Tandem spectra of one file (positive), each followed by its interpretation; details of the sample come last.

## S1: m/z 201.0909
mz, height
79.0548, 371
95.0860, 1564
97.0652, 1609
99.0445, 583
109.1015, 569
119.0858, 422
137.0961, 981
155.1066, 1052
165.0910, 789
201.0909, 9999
Ion formula C13H13O2+; adduct and structure open. RT = 234 s

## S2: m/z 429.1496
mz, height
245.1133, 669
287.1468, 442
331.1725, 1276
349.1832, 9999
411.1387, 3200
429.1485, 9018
Ion C14H31NaO11P+, likely [M+Na]+ of C14H31O11P; structure open. RT = 146 s

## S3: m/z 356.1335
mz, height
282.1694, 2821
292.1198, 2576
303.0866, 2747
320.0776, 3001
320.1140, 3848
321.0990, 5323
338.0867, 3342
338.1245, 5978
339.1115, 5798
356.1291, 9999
Ion formula probably C16H22NO8+. RT = 154 s.
Peaks: 292.1198 C15H18NO5+ (loss of CH2O2 + H2O); 303.0866 C16H15O6+ (loss of 2 H2O + NH3); 320.1140 C16H18NO6+ (loss of 2 H2O); 338.1245 C16H20NO7+ (loss of H2O)

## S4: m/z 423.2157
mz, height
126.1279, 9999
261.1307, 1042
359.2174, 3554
Ion C18H35N2O7S+, likely [M+H]+ of C18H34N2O7S; structure open. RT = 130 s.
Peaks: 126.1279 C8H16N+; 261.1307 C16H21OS+
Structure candidates for C18H34N2O7S [M+H]+, most likely first: 0.44 Lincomycin sulfoxide, CCCC1CC(C(=O)NC(C(C)O)C2OC([S+](C)[O-])C(O)C(O)C2O)N(C)C1; 0.06 CCCC1CC(NC(=O)C(C(C)O)C2OC([S+](C)[O-])C(O)C(O)C2O)N(C)C1; 0.05 CCCC1CC(C(=O)NC(C(O)CO)C2OC(SC)C(O)C(O)C2O)N(C)C1; 0.03 CCCC1CC(C(=O)NC(CC)C2OC(S(C)(=O)=O)C(O)C(O)C2O)N(C)C1 (in silico); 0.42 something else

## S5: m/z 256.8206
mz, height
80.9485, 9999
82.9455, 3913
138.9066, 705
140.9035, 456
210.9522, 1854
Reads as inorganic or metal-containing ion. RT = 48 s

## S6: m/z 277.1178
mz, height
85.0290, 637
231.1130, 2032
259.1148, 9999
Mass differences fit CH2O2 to 231.1130. Fragments with one fitting formula: 85.0290 C4H5O2+. RT = 137 s

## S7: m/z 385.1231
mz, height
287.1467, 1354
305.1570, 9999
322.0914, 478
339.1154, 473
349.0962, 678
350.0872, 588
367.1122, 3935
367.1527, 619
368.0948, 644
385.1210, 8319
Mass differences fit HPO3 to 305.1570, H3PO4 to 287.1467. RT = 118 s

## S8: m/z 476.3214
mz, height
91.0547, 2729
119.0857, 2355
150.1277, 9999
Ion formula probably C24H46NO8+. The call may need more than this one scan. RT = 195 s.
Peaks: 91.0547 C7H7+; 119.0857 C9H11+; 150.1277 C10H16N+

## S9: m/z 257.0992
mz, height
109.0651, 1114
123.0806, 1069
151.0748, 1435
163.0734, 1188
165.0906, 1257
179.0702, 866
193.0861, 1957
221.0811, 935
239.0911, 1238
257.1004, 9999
Ion formula probably C10H18NaO6+. Another ion of the same compound would help confirm this. RT = 209 s.
Peaks: 109.0651 C7H9O+; 151.0748 C9H11O2+; 163.0734 C8H12NaO2+ (loss of C2H6O4); 165.0906 C10H13O2+ (loss of H5NaO4); 179.0702 C10H11O3+ (loss of H7NaO3); 257.1004 C10H18NaO6+ precursor

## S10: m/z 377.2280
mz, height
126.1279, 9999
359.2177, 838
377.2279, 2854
Ion formula probably C17H33N2O7+. Class: Carboxylic acids and derivatives. RT = 81 s.
Peaks: 126.1279 C8H16N+; 359.2177 C17H31N2O6+ (loss of H2O); 377.2279 C17H33N2O7+ precursor
Structure candidates for C17H32N2O7 [M+H]+, most likely first: 0.39 CCCC1CC(C(=O)NC(C(C)O)C2OC(O)C(O)C(O)C2O)N(C)C1; 0.61 something else

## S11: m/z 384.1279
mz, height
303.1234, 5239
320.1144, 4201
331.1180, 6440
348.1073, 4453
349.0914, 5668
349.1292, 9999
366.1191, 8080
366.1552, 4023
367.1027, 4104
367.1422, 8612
Ion formula probably C17H22NO9+. RT = 194 s

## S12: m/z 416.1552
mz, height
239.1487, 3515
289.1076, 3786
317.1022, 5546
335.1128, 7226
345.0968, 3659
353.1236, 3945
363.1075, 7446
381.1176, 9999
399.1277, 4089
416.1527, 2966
Ion C18H26NO10+, likely [M+NH4]+ of C18H22O10; structure open. RT = 183 s.
Peaks: 289.1076 C16H17O5+; 317.1022 C17H17O6+ (loss of CH9NO4); 335.1128 C17H19O7+ (loss of CH7NO3); 345.0968 C18H17O7+ (loss of H9NO3); 353.1236 C17H21O8+ (loss of CH5NO2); 363.1075 C18H19O8+ (loss of 2 H2O + NH3); 416.1527 C18H26NO10+ precursor

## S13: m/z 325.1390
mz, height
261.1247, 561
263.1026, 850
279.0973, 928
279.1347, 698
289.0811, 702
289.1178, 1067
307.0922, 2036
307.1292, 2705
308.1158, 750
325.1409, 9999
Ion C15H21N2O6+, likely [M+H]+ of C15H20N2O6; structure open. RT = 89 s.
Peaks: 261.1247 C14H17N2O3+ (loss of CH2O2 + H2O); 263.1026 C13H15N2O4+ (loss of C2H6O2); 279.1347 C14H19N2O4+ (loss of CH2O2); 307.1292 C15H19N2O5+ (loss of H2O); 325.1409 C15H21N2O6+ precursor

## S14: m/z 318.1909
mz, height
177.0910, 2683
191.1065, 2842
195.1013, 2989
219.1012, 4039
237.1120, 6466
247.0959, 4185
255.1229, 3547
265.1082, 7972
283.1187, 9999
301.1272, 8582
Likely calcium adduct ion: CaC10H31N4O3Na+. RT = 234 s

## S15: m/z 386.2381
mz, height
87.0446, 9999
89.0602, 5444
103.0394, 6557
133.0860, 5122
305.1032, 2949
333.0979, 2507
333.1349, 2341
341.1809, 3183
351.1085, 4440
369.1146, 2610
Ion C16H36NO9+, likely [M+NH4]+ of C16H32O9; structure open. A better scan would help confirm this. RT = 200 s.
Peaks: 87.0446 C4H7O2+; 89.0602 C4H9O2+; 103.0394 C4H7O3+; 133.0860 C6H13O3+; 341.1809 C14H29O9+ (loss of C2H7N)

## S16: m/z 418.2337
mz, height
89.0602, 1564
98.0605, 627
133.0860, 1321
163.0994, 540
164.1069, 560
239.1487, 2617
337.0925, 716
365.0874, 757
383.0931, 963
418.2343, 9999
Fragments with one fitting formula: 133.0860 C6H13O3+, 98.0605 C5H8NO+, 89.0602 C4H9O2+. Possible markers: 133.0860 (polyethylene glycol unit), 89.0602 (polyethylene glycol unit). Formula candidates: C22H32N3O5+, score 0.09. RT = 126 s

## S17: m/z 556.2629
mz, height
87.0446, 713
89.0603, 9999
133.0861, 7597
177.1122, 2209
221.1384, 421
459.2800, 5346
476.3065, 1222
Tentatively O=S(=O)(O)OCCOCCOCCOCCOCCOCCOCCOCCOCCOCCO (C20H42O14S, [M+NH4]+). Class: Organic sulfuric acids and derivatives. RT = 220 s.
Peaks: 87.0446 C4H7O2+; 89.0603 C4H9O2+; 133.0861 C6H13O3+; 177.1122 C8H17O4+; 221.1384 C10H21O5+; 459.2800 C20H43O11+ (loss of H3NO3S)
Structure candidates for C20H42O14S [M+NH4]+, most likely first: 0.65 O=S(=O)(O)OCCOCCOCCOCCOCCOCCOCCOCCOCCOCCO; 0.35 something else

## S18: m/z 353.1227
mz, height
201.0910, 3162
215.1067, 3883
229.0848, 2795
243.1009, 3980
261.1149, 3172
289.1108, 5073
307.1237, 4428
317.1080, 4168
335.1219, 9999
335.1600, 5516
Ion formula probably C17H21O8+. RT = 206 s

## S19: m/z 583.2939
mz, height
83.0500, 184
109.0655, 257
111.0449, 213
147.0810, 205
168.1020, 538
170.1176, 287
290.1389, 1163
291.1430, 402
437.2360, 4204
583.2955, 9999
Ion formula probably C24H48NaO14+. Another ion of the same compound would help confirm this. RT = 241 s.
Peaks: 83.0500 C5H7O+; 109.0655 C7H9O+; 111.0449 C6H7O2+; 147.0810 C10H11O+; 437.2360 C18H38NaO10+; 583.2955 C24H48NaO14+ precursor

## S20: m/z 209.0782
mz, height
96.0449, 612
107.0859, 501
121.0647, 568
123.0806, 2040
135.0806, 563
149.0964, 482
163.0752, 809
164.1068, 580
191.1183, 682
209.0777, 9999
Ion C9H14NaO4+, likely [M+Na]+ of C9H14O4; structure open. RT = 183 s.
Peaks: 107.0859 C8H11+; 121.0647 C8H9O+ (loss of CH5NaO3); 135.0806 C9H11O+ (loss of H3NaO3); 209.0777 C9H14NaO4+ precursor

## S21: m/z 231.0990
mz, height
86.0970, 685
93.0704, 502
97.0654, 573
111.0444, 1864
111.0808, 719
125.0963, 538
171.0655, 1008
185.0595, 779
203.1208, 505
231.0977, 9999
Fragments with one fitting formula: 171.0655 C8H11O4+, 125.0963 C8H13O+, 111.0808 C7H11O+, 111.0444 C6H7O2+, 97.0654 C6H9O+, 93.0704 C7H9+, 86.0970 C5H12N+. Possible markers: 86.0970 (leucine or isoleucine immonium). RT = 247 s

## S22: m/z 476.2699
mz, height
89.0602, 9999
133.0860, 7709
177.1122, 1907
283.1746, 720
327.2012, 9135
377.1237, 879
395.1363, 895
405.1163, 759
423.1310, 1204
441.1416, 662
Ion C19H42NO12+, likely [M+NH4]+ of C19H38O12; structure open. RT = 204 s.
Peaks: 89.0602 C4H9O2+; 133.0860 C6H13O3+; 177.1122 C8H17O4+
Structure candidates for C19H38O12 [M+NH4]+, most likely first: 0.14 OCCOCCOCCOCCOCCOCCOCCOC1OCC(O)C(O)C1O (in silico); 0.03 OCCOCCOCCOCCOCCOCCOCCOC1OC(CO)C(O)C1O (in silico); 0.83 something else

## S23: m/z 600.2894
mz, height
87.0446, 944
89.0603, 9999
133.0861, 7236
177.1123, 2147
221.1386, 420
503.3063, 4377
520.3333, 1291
Tentatively O=S(=O)(O)OCCOCCOCCOCCOCCOCCOCCOCCOCCOCCOCCO (C22H46O15S, [M+NH4]+). RT = 233 s.
Peaks: 87.0446 C4H7O2+; 89.0603 C4H9O2+; 133.0861 C6H13O3+; 177.1123 C8H17O4+; 221.1386 C10H21O5+; 503.3063 C22H47O12+ (loss of H3NO3S)
Structure candidates for C22H46O15S [M+NH4]+, most likely first: 0.67 O=S(=O)(O)OCCOCCOCCOCCOCCOCCOCCOCCOCCOCCOCCO; 0.33 something else

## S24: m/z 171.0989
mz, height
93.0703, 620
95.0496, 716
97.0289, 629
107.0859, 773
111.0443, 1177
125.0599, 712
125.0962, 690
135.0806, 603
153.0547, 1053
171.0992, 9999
Fragments with one fitting formula: 125.0599 C7H9O2+, 111.0443 C6H7O2+, 97.0289 C5H5O2+, 95.0496 C6H7O+. RT = 192 s

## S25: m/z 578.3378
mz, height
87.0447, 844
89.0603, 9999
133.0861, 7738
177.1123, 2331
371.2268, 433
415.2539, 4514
Ion formula probably C24H52NO14+. Class: Organooxygen compounds. RT = 241 s.
Peaks: 87.0447 C4H7O2+; 89.0603 C4H9O2+; 133.0861 C6H13O3+; 177.1123 C8H17O4+; 415.2539 C18H39O10+

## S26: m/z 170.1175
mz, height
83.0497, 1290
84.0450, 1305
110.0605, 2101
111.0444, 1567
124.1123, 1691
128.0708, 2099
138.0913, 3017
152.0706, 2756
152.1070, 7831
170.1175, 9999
Ion C9H16NO2+, likely [M+H]+ of C9H15NO2; structure open. RT = 64 s.
Peaks: 83.0497 C5H7O+ (loss of C4H9NO); 84.0450 C4H6NO+ (loss of C5H10O); 110.0605 C6H8NO+ (loss of C3H8O); 111.0444 C6H7O2+ (loss of C3H9N); 124.1123 C8H14N+ (loss of CH2O2); 128.0708 C6H10NO2+ (loss of C3H6); 138.0913 C8H12NO+ (loss of CH4O); 152.1070 C9H14NO+ (loss of H2O); 170.1175 C9H16NO2+ precursor

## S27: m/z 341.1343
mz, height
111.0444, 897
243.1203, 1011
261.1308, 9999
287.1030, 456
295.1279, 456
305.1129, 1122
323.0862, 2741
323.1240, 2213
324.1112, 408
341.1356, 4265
Ion formula C15H21N2O7+; adduct and structure open. Another ion of the same compound would help confirm this. RT = 70 s

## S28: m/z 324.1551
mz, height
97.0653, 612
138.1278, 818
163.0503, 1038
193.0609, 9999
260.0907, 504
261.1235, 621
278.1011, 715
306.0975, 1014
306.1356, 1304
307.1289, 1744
Ion C15H22N3O5+, likely [M+H]+ of C15H21N3O5; structure open. RT = 185 s.
Peaks: 97.0653 C6H9O+; 138.1278 C9H16N+; 163.0503 C8H7N2O2+; 193.0609 C9H9N2O3+; 261.1235 C14H17N2O3+ (loss of CH5NO2); 307.1289 C15H19N2O5+ (loss of NH3)

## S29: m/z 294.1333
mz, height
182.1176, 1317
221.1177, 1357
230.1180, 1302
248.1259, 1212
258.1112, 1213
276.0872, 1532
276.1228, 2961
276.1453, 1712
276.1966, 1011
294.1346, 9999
Ion formula C15H20NO5+; adduct and structure open. RT = 205 s

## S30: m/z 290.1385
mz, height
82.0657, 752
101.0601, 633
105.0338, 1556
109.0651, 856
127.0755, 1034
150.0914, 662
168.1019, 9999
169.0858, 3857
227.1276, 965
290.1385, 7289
Tentatively Benzoylecgonine, CN1C2CCC1C(C(=O)O)C(OC(=O)c1ccccc1)C2 (C16H19NO4, [M+H]+). Class: Benzene and substituted derivatives. RT = 247 s.
Peaks: 82.0657 C5H8N+; 101.0601 C5H9O2+; 105.0338 C7H5O+; 109.0651 C7H9O+; 127.0755 C7H11O2+; 150.0914 C9H12NO+; 168.1019 C9H14NO2+; 169.0858 C9H13O3+; 290.1385 C16H20NO4+ precursor
Structure candidates for C16H19NO4 [M+H]+, most likely first: 0.66 Benzoylecgonine, CN1C2CCC1C(C(=O)O)C(OC(=O)c1ccccc1)C2; 0.06 CN1C2CCC1C(C(=O)c1ccccc1)C(O)C2C(=O)O; 0.04 CN1C2CCC1CC(OC(=O)c1ccccc1)(C(=O)O)C2; 0.24 something else

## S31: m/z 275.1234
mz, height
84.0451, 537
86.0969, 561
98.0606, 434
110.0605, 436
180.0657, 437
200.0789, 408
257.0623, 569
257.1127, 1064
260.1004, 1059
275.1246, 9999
Ion C11H19N2O6+, likely [M+H]+ of C11H18N2O6; structure open. A better scan would help confirm this. RT = 51 s.
Peaks: 84.0451 C4H6NO+; 86.0969 C5H12N+; 98.0606 C5H8NO+; 110.0605 C6H8NO+; 180.0657 C9H10NO3+ (loss of C2H9NO3); 200.0789 C8H12N2O4+•; 260.1004 C10H16N2O6+•; 275.1246 C11H19N2O6+ precursor

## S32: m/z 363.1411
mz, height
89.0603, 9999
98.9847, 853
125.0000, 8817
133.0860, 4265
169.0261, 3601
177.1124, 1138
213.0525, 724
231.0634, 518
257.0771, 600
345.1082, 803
Tentatively hexaethylene glycol monophosphate, O=P(O)(O)OCCOCCOCCOCCOCCOCCO (C12H27O10P, [M+H]+). Class: Organic phosphoric acids and derivatives. RT = 116 s.
Peaks: 89.0603 C4H9O2+; 98.9847 H4O4P+; 125.0000 C2H6O4P+; 133.0860 C6H13O3+; 169.0261 C4H10O5P+; 177.1124 C8H17O4+; 213.0525 C6H14O6P+; 231.0634 C6H16O7P+
Structure candidates for C12H27O10P [M+H]+, most likely first: 0.64 hexaethylene glycol monophosphate, O=P(O)(O)OCCOCCOCCOCCOCCOCCO; 0.11 bis[2-[2-(2-hydroxyethoxy)ethoxy]ethyl] hydrogen phosphate, O=P(O)(OCCOCCOCCO)OCCOCCOCCO; 0.25 something else

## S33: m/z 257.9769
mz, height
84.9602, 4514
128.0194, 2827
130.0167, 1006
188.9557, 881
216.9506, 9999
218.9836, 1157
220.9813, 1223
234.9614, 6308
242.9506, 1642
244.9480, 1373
Reads as inorganic or metal-containing ion. RT = 33 s

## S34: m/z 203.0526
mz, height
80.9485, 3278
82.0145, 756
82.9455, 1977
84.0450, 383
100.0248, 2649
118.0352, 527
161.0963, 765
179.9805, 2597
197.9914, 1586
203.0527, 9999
Ion formula probably C6H12NaO6+. Some main peaks are unassigned, so the spectrum may be mixed. RT = 47 s

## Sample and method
Source given for the study: environmental samples
MS platform: Q Exactive
Study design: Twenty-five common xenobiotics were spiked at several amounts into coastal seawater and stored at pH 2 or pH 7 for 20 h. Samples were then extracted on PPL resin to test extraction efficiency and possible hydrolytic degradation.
Treatment: xenobiotic mix spike
Time: 20 h
Storage ph: 2
Setting: coastal seawater pier
Dose: 100 ng
Material: seawater extracted on PPL resin
Dataset: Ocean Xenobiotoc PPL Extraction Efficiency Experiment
